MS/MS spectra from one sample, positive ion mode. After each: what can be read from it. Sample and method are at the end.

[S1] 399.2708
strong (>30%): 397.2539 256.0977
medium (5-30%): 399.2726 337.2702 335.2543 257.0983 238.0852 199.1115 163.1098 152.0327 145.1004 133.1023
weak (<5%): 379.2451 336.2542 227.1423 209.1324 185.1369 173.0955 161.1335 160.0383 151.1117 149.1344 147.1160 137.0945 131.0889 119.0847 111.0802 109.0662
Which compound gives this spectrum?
Tentative composition C20H40NaO6+. This scan alone may not settle the call. Much of the strong signal is not assigned to this ion. It comes off at 4.1 min.

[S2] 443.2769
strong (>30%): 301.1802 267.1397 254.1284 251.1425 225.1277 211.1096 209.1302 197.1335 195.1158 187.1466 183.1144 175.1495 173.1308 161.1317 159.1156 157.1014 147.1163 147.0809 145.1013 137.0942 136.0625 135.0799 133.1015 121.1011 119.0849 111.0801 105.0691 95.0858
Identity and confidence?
Tentative composition C27H39O5+. This scan alone may not settle the call. It comes off at 4.1 min.
Assigned peaks: 301.1802 = C19H25O3+; 251.1425 = C18H19O+; 225.1277 = C16H17O+; 195.1158 = C15H15+; 161.1317 = C12H17+; 157.1014 = C12H13+; 147.1163 = C11H15+; 147.0809 = C10H11O+; 135.0799 = C9H11O+; 119.0849 = C9H11+; 111.0801 = C7H11O+; 105.0691 = C8H9+; 95.0858 = C7H11+

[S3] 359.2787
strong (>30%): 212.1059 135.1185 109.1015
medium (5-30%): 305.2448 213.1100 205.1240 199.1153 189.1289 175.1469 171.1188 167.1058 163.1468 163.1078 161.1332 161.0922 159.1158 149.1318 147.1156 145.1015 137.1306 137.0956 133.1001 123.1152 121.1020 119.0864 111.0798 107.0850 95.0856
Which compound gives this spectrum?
Tentative composition C20H39O5+. It comes off at 4.0 min.

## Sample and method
Sample origin: Atta texana
Acquired on: maXis
Run details: material: fungus garden; method: C18 reversed phase LC, maXis Q-TOF, ESI positive; setting: fungus garden layer A; extract: dichloromethane-methanol (2:1)
Project: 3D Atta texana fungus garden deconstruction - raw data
